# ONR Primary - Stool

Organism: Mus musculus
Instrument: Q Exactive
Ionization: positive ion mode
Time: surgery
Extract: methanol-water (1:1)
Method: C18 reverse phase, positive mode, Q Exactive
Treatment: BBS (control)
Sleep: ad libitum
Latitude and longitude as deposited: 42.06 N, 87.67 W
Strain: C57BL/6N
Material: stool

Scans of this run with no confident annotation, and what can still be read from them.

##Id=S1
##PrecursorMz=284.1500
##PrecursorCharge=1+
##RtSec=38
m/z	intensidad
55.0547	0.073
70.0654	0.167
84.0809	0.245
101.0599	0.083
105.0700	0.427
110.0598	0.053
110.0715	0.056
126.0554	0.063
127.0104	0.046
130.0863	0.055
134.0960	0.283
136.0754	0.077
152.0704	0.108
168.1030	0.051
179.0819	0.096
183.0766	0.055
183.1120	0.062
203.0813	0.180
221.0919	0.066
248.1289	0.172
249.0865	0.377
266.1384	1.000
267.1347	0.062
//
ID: C14H22NO5+; most likely C14H21NO5 as [M+H]+. No structure assigned.
Fragment ions: m/z 266.1384 C14H20NO4+ (loss of H2O) | m/z 248.1289 C14H18NO3+ (loss of 2 H2O) | m/z 152.0704 C8H10NO2+ | m/z 136.0754 C8H10NO+ | m/z 134.0960 C9H12N+ | m/z 130.0863 C6H12NO2+ | m/z 126.0554 C6H8NO2+ | m/z 110.0598 C6H8NO+ | m/z 105.0700 C8H9+ | m/z 101.0599 C5H9O2+ | m/z 84.0809 C5H10N+ | m/z 70.0654 C4H8N+ | m/z 55.0547 C4H7+

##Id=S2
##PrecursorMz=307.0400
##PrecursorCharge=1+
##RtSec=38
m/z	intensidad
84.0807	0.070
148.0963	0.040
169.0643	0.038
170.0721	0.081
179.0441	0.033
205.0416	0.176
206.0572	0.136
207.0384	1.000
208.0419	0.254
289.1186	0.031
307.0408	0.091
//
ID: Ion formula probably C10H15N2O5S2+. Another ion of the same compound would help confirm this.
Fragment ions: m/z 307.0408 precursor | m/z 84.0807 C5H10N+

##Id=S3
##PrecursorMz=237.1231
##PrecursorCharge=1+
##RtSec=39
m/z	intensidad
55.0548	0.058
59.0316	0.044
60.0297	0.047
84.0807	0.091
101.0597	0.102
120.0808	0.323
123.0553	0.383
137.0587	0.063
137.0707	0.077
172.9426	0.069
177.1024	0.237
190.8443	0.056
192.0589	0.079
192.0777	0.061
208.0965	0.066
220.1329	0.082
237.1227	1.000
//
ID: C12H17N2O3+; most likely C12H16N2O3 as [M+H]+. No structure assigned.
Fragment ions: m/z 237.1227 precursor | m/z 208.0965 C11H14NO3+ (loss of CH3N) | m/z 192.0777 C11H12O3+• | m/z 177.1024 C10H13N2O+ (loss of C2H4O2) | m/z 137.0707 C7H9N2O+ | m/z 137.0587 C8H9O2+ | m/z 123.0553 C6H7N2O+ | m/z 120.0808 C8H10N+ | m/z 101.0597 C5H9O2+ | m/z 84.0807 C5H10N+ | m/z 55.0548 C4H7+

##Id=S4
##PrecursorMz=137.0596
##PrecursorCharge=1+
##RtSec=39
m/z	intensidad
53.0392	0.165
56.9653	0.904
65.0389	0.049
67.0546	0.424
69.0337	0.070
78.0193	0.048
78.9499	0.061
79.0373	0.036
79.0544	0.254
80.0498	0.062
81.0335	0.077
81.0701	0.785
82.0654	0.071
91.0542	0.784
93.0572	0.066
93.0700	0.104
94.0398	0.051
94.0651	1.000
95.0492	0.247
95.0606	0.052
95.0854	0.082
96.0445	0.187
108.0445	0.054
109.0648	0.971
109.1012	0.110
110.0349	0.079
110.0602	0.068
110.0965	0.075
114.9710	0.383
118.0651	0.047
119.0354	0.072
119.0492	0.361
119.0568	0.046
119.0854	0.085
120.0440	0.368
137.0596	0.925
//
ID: The ion is C8H9O2+.
Fragment ions: m/z 137.0596 precursor | m/z 119.0492 C8H7O+ (loss of H2O) | m/z 109.0648 C7H9O+ (loss of CO) | m/z 95.0492 C6H7O+ (loss of C2H2O) | m/z 93.0700 C7H9+ (loss of CO2) | m/z 91.0542 C7H7+ (loss of CH2O2) | m/z 81.0701 C6H9+ (loss of C2O2) | m/z 81.0335 C5H5O+ (loss of C3H4O) | m/z 79.0544 C6H7+ (loss of C2H2O2) | m/z 69.0337 C4H5O+ (loss of C4H4O) | m/z 67.0546 C5H7+ (loss of C3H2O2) | m/z 65.0389 C5H5+ (loss of C3H4O2) | m/z 53.0392 C4H5+ (loss of C4H4O2)

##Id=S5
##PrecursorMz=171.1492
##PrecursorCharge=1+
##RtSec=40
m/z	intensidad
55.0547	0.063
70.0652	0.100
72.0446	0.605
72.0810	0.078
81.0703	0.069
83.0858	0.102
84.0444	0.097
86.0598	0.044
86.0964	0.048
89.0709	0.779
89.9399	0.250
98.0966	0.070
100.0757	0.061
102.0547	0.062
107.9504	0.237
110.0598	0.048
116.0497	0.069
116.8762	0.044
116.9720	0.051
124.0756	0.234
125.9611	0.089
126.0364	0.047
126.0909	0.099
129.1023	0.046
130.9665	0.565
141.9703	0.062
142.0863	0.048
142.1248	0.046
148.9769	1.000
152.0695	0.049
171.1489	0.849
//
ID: Ion formula probably C9H19N2O+.

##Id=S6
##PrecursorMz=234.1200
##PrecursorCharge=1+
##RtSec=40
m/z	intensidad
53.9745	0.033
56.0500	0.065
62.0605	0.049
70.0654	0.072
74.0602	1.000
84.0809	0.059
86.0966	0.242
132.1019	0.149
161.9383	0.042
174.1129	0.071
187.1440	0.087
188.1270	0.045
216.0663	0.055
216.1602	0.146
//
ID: Fragments with one fitting formula: 174.1129 C8H16NO3+, 132.1019 C6H14NO2+, 86.0966 C5H12N+, 84.0809 C5H10N+, 74.0602 C3H8NO+, 70.0654 C4H8N+, 56.0500 C3H6N+. Possible markers: 86.0966 (leucine or isoleucine immonium).

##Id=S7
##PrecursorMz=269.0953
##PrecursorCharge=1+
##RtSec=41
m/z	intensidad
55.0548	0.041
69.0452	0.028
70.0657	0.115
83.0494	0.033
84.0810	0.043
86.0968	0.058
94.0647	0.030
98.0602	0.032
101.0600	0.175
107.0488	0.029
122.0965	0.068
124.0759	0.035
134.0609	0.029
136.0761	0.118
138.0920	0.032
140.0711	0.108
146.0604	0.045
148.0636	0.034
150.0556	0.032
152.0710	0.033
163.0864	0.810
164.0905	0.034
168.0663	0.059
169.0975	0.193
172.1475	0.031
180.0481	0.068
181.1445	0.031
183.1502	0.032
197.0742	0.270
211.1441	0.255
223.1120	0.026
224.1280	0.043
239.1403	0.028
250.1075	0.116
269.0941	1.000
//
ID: Fragments with one fitting formula: 169.0975 C8H13N2O2+, 140.0711 C7H10NO2+, 136.0761 C8H10NO+, 122.0965 C8H12N+, 101.0600 C5H9O2+, 86.0968 C5H12N+, 84.0810 C5H10N+, 70.0657 C4H8N+, 55.0548 C4H7+.

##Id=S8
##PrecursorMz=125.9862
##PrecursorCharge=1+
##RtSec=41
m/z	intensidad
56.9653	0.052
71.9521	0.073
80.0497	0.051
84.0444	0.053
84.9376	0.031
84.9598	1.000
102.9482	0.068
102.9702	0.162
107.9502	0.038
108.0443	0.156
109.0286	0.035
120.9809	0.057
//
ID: Probably not a sample metabolite as such: calcium adduct ion, CaC3H4NO2+.

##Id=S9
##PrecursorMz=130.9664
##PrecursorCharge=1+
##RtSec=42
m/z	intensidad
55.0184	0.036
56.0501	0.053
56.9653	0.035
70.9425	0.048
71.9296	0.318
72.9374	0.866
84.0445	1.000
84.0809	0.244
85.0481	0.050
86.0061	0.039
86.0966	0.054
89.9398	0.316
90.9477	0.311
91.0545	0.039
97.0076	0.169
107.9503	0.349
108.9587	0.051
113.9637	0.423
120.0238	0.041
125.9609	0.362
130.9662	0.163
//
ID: Likely inorganic or metal-containing ion.

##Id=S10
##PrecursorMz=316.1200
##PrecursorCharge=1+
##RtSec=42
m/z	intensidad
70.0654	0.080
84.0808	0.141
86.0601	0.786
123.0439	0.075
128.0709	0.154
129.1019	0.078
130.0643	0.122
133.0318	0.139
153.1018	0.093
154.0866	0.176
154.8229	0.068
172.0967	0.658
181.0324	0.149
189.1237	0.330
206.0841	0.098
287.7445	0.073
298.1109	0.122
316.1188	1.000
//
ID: Fragments with one fitting formula: 172.0967 C8H14NO3+, 154.0866 C8H12NO2+, 130.0643 C9H8N+, 128.0709 C6H10NO2+, 123.0439 C7H7O2+, 86.0601 C4H8NO+, 84.0808 C5H10N+, 70.0654 C4H8N+. Possible markers: 130.0643 (indole methylene), 84.0808 (lysine or pipecolate immonium).

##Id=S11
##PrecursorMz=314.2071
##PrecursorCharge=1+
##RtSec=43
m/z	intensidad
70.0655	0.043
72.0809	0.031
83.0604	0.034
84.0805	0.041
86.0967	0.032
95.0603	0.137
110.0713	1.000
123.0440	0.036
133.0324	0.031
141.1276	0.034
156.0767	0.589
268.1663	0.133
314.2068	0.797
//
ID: C15H28N3O4+; most likely C15H27N3O4 as [M+H]+. No structure assigned. A better scan would help confirm this.
Fragment ions: m/z 314.2068 precursor | m/z 268.1663 C13H22N3O3+ (loss of C2H6O) | m/z 156.0767 C6H10N3O2+ | m/z 110.0713 C5H8N3+ | m/z 95.0603 C5H7N2+ | m/z 84.0805 C5H10N+ | m/z 70.0655 C4H8N+

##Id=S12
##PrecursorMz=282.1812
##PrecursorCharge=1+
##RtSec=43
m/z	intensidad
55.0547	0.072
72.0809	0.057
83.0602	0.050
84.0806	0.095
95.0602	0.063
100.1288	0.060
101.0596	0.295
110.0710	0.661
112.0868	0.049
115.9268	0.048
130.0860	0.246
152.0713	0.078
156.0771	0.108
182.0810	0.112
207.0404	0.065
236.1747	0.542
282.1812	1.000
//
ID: [M+H]+ of C14H23N3O3; probably 3-(1H-imidazol-5-yl)-2-(octanoylamino)propanoic acid, CCCCCCCC(=O)NC(Cc1cnc[nH]1)C(=O)O or a near isomer.
Chance of each structure for C14H23N3O3 [M+H]+: 3-(1H-imidazol-5-yl)-2-(octanoylamino)propanoic acid, CCCCCCCC(=O)NC(Cc1cnc[nH]1)C(=O)O 0.20 | not listed 0.80
Fragment ions: m/z 282.1812 precursor | m/z 236.1747 C13H22N3O+ (loss of CH2O2) | m/z 182.0810 C9H12NO3+ | m/z 156.0771 C6H10N3O2+ | m/z 152.0713 C8H10NO2+ | m/z 130.0860 C6H12NO2+ | m/z 112.0868 C5H10N3+ | m/z 110.0710 C5H8N3+ | m/z 101.0596 C5H9O2+ | m/z 95.0602 C5H7N2+ | m/z 84.0806 C5H10N+ | m/z 83.0602 C4H7N2+ | m/z 72.0809 C4H10N+ | m/z 55.0547 C4H7+

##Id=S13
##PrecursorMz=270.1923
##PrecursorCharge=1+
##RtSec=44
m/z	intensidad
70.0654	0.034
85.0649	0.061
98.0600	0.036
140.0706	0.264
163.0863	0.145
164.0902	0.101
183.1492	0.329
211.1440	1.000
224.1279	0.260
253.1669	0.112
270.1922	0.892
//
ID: [M+H]+ of C12H23N5O2; a weak lead is cyclo(L-Leu-Arg), CC(C)CC1NC(=O)C(CCCNC(=N)N)NC1=O or something close to it. Likely class: Carboxylic acids and derivatives.
Chance of each structure for C12H23N5O2 [M+H]+: cyclo(L-Leu-Arg), CC(C)CC1NC(=O)C(CCCNC(=N)N)NC1=O 0.41 | CCC(C)C1NC(=O)C(CCCNC(=N)N)NC1=O (in silico) 0.05 | not listed 0.54
Fragment ions: m/z 270.1922 precursor | m/z 253.1669 C12H21N4O2+ (loss of NH3) | m/z 211.1440 C11H19N2O2+ (loss of CH5N3) | m/z 183.1492 C10H19N2O+ (loss of C2H5N3O) | m/z 163.0863 C9H11N2O+ | m/z 140.0706 C7H10NO2+ | m/z 85.0649 C5H9O+

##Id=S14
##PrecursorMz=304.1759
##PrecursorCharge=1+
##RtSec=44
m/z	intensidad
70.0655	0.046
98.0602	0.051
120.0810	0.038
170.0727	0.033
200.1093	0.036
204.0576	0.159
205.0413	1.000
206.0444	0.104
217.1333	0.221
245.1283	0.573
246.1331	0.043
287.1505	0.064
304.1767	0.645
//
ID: Ion formula probably C15H22N5O2+. A better scan would help confirm this.

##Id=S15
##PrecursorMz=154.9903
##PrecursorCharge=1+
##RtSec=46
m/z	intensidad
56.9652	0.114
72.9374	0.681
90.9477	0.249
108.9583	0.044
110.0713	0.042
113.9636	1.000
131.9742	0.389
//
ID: Likely inorganic or metal-containing ion.

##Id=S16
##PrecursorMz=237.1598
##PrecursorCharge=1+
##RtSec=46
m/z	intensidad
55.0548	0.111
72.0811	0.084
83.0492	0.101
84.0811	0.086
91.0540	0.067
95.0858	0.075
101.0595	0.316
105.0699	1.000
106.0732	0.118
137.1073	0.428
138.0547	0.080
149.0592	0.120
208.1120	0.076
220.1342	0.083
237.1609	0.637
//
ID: Ion formula probably C13H21N2O2+. A better scan would help confirm this.
Fragment ions: m/z 237.1609 precursor | m/z 149.0592 C9H9O2+ (loss of C4H12N2) | m/z 138.0547 C7H8NO2+ (loss of C6H13N) | m/z 137.1073 C8H13N2+ | m/z 105.0699 C8H9+ | m/z 101.0595 C5H9O2+ | m/z 95.0858 C7H11+ | m/z 91.0540 C7H7+ | m/z 84.0811 C5H10N+ | m/z 83.0492 C5H7O+ | m/z 72.0811 C4H10N+ | m/z 55.0548 C4H7+
